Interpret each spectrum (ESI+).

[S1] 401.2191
STRONG, 20-100%:
83.0862 [C6H11+] 97.1019 [C7H13+] 107.0861 [C8H11+] 111.0803 [C7H11O+] 125.0963 [C8H13O+] 171.1016 [C9H15O3+] 189.1130 [C9H17O4+] 217.1444 [C11H21O4+] 227.1292 [C12H19O4+] 245.1404 [C12H21O5+]
WEAK, 0-20%:
79.0550 [C6H7+] 81.0706 [C6H9+] 91.0563 [C7H7+] 93.0699 [C7H9+] 95.0855 [C7H11+] 109.1021 [C8H13+] 121.0655 [C8H9O+] 131.0851 [C10H11+] 133.1007 [C10H13+] 135.0805 [C9H11O+] 139.0774 [C8H11O2+] 143.1075 [C8H15O2+] 145.1017 [C11H13+] 149.0969 [C10H13O+] 151.0750 [C9H11O2+] 153.0925 [C9H13O2+] 157.0866 [C8H13O3+] 167.1063 [C10H15O2+] 175.0985 [C8H15O4+] 209.1163 [C12H17O3+] 213.1124 [C11H17O4+] 227.0617 369.2273 387.2384 399.2169 401.2246
ID: Best ion formula, uncertain: C20H33O8+. (p = 0.78). RT 5.2 min.

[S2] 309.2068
STRONG, 20-100%:
307.1902 309.2054 [C18H29O4+ (precursor)]
WEAK, 0-20%:
79.0527 [C6H7+] 91.0553 [C7H7+] 93.0703 [C7H9+] 95.0876 [C7H11+] 97.1019 [C7H13+] 99.0434 [C5H7O2+] 105.0702 [C8H9+] 107.0864 [C8H11+] 119.0861 [C9H11+] 121.0656 [C8H9O+] 121.1009 [C9H13+] 123.0806 [C8H11O+] 125.0969 [C8H13O+] 127.1121 [C8H15O+] 131.0872 [C10H11+] 135.0806 [C9H11O+] 137.0922 138.0925 143.0849 [C11H11+] 145.1009 [C11H13+] 147.0800 [C10H11O+] 147.1145 149.0963 [C10H13O+] 151.1125 [C10H15O+] 154.1243 159.1172 [C12H15+] 163.1121 [C11H15O+] 165.0919 [C10H13O2+] 167.0711 [C9H11O3+] 167.1075 [C10H15O2+] 171.1132 205.1217 [C13H17O2+] 207.0980 222.1844
ID: Best ion formula, uncertain: C18H29O4+. (p = 0.61). RT 5.2 min.

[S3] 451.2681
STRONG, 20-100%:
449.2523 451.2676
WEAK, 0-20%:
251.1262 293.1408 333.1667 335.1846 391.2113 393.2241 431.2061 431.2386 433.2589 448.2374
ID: Best ion formula, uncertain: C23H40NaO7+. RT 5.0 min.

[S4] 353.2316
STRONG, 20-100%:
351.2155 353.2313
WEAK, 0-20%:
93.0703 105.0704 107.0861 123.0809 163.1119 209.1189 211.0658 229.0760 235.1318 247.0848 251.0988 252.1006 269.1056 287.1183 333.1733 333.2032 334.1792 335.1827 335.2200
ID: The ion is C18H34NaO5+. RT 5.2 min.

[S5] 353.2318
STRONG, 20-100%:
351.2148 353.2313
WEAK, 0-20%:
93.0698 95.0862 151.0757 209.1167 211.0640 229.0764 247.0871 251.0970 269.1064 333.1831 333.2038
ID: The ion is C18H34NaO5+. A better scan would help confirm this. RT 5.3 min.

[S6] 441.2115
STRONG, 20-100%:
441.2113 [C20H34NaO9+ (precursor)]
WEAK, 0-20%:
83.0862 [C6H11+] 97.1022 [C7H13+] 107.0867 [C8H11+] 111.0800 121.1011 123.0816 [C8H11O+] 125.0965 [C8H13O+] 135.0800 151.0762 [C9H11O2+] 153.0907 155.1073 [C9H15O2+] 157.0864 [C8H13O3+] 163.1117 165.0931 [C10H13O2+] 171.1015 175.0992 [C8H15O4+] 189.1142 [C9H17O4+] 197.0795 198.0830 211.0956 212.0989 227.1287 231.1239 245.1391 253.1059 254.1075 267.1216 268.1236 285.1336 421.2198 438.2567 438.2880 439.1968 439.2350 439.2658
ID: Best ion formula, uncertain: C20H34NaO9+. RT 5.1 min.

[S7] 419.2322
STRONG, 20-100%:
83.0862 [C6H11+] 97.1014 [C7H13+] 111.0808 [C7H11O+] 125.0964 [C8H13O+] 157.0871 [C8H13O3+] 171.1022 [C9H15O3+] 213.1130 [C11H17O4+] 227.1285 [C12H19O4+] 231.1240 [C11H19O5+] 245.1397 [C12H21O5+] 401.2193 [C20H33O8+ (loss of H2O)] 417.2255
WEAK, 0-20%:
93.0707 [C7H9+] 107.0867 [C8H11+] 109.1021 [C8H13+] 126.0999 129.0915 [C7H13O2+] 135.0817 [C9H11O+] 139.0758 [C8H11O2+] 153.0922 [C9H13O2+] 155.1075 [C9H15O2+] 163.1121 [C11H15O+] 167.0726 [C9H11O3+] 172.1057 175.0976 [C8H15O4+] 189.1132 [C9H17O4+] 214.1156 228.1318 235.0968 246.1429 263.1272 279.1206 305.1354 319.1528 [C18H23O5+] 383.2075 [C20H31O7+ (loss of 2 H2O)] 402.2282
ID: Best ion formula, uncertain: C20H35O9+. RT 5.2 min.

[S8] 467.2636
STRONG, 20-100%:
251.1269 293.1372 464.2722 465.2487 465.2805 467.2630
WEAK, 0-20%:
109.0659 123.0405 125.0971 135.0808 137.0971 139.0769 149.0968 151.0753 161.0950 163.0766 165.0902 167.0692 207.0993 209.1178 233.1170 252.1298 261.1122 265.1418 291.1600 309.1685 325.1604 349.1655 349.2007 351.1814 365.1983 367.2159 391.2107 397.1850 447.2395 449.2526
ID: Ion C23H40NaO8+, likely [M+Na]+ of C23H40O8; structure open. RT 5.1 min.

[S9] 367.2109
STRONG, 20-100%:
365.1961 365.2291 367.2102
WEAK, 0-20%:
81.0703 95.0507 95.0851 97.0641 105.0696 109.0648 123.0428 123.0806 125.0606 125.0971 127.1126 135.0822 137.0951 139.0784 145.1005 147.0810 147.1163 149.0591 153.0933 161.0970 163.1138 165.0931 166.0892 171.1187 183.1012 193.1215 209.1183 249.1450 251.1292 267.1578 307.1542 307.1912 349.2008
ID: Best ion formula, uncertain: C20H31O6+. RT 5.0 min.

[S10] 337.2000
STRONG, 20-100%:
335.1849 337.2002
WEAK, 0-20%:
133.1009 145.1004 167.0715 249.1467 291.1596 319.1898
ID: Ion C17H30NaO5+, likely [M+Na]+ of C17H30O5; structure open. RT 5.1 min.

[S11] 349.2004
STRONG, 20-100%:
349.1999 [C20H29O5+ (precursor)]
WEAK, 0-20%:
79.0554 [C6H7+] 81.0695 [C6H9+] 93.0693 [C7H9+] 95.0855 [C7H11+] 97.0643 [C6H9O+] 105.0695 [C8H9+] 107.0858 [C8H11+] 109.0655 [C7H9O+] 119.0857 [C9H11+] 121.1013 [C9H13+] 125.0594 [C7H9O2+] 131.0870 [C10H11+] 133.0637 [C9H9O+] 133.1025 [C10H13+] 135.0821 [C9H11O+] 135.1180 [C10H15+] 143.0844 [C11H11+] 145.1002 [C11H13+] 147.0794 [C10H11O+] 147.1157 [C11H15+] 149.0963 [C10H13O+] 151.1141 [C10H15O+] 161.0975 [C11H13O+] 163.1127 [C11H15O+] 165.0932 [C10H13O2+] 167.1071 [C10H15O2+] 175.1135 [C12H15O+] 191.1098 209.1151 261.1503 [C16H21O3+ (loss of C4H8O2)] 267.1216 [C14H19O5+ (loss of C6H10)] 293.2137 [C18H29O3+ (loss of C2O2)] 331.1906 [C20H27O4+ (loss of H2O)] 333.2097 347.1829
ID: Best ion formula, uncertain: C20H29O5+. A better scan would help confirm this. (p = 0.83). RT 5.1 min.

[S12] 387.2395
STRONG, 20-100%:
81.0708 [C6H9+] 95.0516 95.0856 [C7H11+] 97.1023 [C7H13+] 107.0851 [C8H11+] 109.1009 [C8H13+] 111.0806 [C7H11O+] 125.0964 [C8H13O+] 131.0866 [C10H11+] 149.0967 [C10H13O+] 149.1344 [C11H17+] 153.0909 [C9H13O2+] 155.1062 [C9H15O2+] 163.1128 [C11H15O+] 171.1034 [C9H15O3+] 227.0609 227.1284 [C12H19O4+] 245.0721 263.0809 351.1848 369.1974
WEAK, 0-20%:
83.0859 [C6H11+] 91.0525 105.0696 [C8H9+] 121.1019 [C9H13+] 123.0807 [C8H11O+] 135.0803 [C9H11O+] 135.1165 [C10H15+] 137.0945 147.1170 [C11H15+] 167.1049 177.0928 [C11H13O2+] 189.1151 [C9H17O4+] 241.1108 [C12H17O5+] 267.0697 301.0921
ID: Best ion formula, uncertain: C20H35O7+. A better scan would help confirm this. (p = 0.61). RT 5.2 min.

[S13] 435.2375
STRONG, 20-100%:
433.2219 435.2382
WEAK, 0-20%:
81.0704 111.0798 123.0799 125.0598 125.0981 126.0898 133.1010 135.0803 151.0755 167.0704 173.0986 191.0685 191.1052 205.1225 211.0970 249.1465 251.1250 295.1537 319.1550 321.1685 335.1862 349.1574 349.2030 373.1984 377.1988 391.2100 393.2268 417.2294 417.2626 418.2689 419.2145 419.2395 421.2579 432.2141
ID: Best ion formula, uncertain: C22H36NaO7+. A better scan would help confirm this. RT 4.8 min.

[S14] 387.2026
STRONG, 20-100%:
83.0851 [C6H11+] 93.0697 [C7H9+] 95.0843 [C7H11+] 97.0663 [C6H9O+] 97.1019 [C7H13+] 107.0862 [C8H11+] 109.0652 [C7H9O+] 111.0807 [C7H11O+] 121.0641 [C8H9O+] 123.0808 [C8H11O+] 125.0596 [C7H9O2+] 125.0972 [C8H13O+] 133.1013 [C10H13+] 135.0801 [C9H11O+] 137.0579 139.0759 [C8H11O2+] 143.0697 [C7H11O3+] 149.0925 157.0852 [C8H13O3+] 163.1125 [C11H15O+] 171.0996 189.1163 199.0957 [C10H15O4+] 213.1127 [C11H17O4+] 217.1460 [C11H21O4+] 227.1280 [C12H19O4+] 231.1235 [C11H19O5+] 245.1406 [C12H21O5+] 385.2123
WEAK, 0-20%:
165.0913 [C10H13O2+] 165.1275 [C11H17O+] 167.0726 [C9H11O3+] 167.1074 [C10H15O2+] 181.0506 [C9H9O4+] 371.1829 373.2009
ID: Best ion formula, uncertain: C19H31O8+. A better scan would help confirm this. (p = 0.68). RT 5.0 min.

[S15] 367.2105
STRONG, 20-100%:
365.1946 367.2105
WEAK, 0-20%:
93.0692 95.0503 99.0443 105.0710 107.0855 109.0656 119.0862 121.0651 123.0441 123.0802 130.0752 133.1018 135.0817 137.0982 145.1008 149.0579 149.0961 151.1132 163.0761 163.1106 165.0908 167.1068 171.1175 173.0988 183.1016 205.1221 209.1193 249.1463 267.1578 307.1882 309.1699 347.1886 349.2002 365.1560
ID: Best ion formula, uncertain: C20H31O6+. RT 4.9 min.

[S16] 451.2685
STRONG, 20-100%:
449.2519 451.2683 [C23H40NaO7+ (precursor)]
WEAK, 0-20%:
107.0864 [C8H11+] 123.0806 [C8H11O+] 125.0958 151.0749 165.0914 [C10H13O2+] 209.0786 [C9H14NaO4+] 227.1288 233.1205 [C14H17O3+] 235.0937 [C11H16NaO4+] 245.1383 249.1476 251.1267 252.1302 265.1064 [C12H18NaO5+] 265.1422 267.1207 291.1577 [C15H24NaO4+] 293.1382 [C14H22NaO5+] 309.1688 310.1740 333.1738 333.2105 [C20H29O4+] 335.1851 [C17H28NaO5+] 336.1888 349.2041 [C20H29O5+] 377.1930 [C19H30NaO6+ (loss of C4H10O)] 391.2113 [C20H32NaO6+ (loss of C3H8O)] 393.2299 431.2452 433.2587 [C23H38NaO6+ (loss of H2O)] 434.2622 448.2433
ID: Best ion formula, uncertain: C23H40NaO7+. (p = 0.59). RT 5.2 min.

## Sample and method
Sample origin: Homo sapiens
MS platform: maXis
Preparation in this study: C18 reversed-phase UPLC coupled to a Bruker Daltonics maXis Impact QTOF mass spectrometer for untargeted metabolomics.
Method: C18 RP-UPLC, Bruker maXis Impact
Study: ONR Fecal match - ONR Plasma match
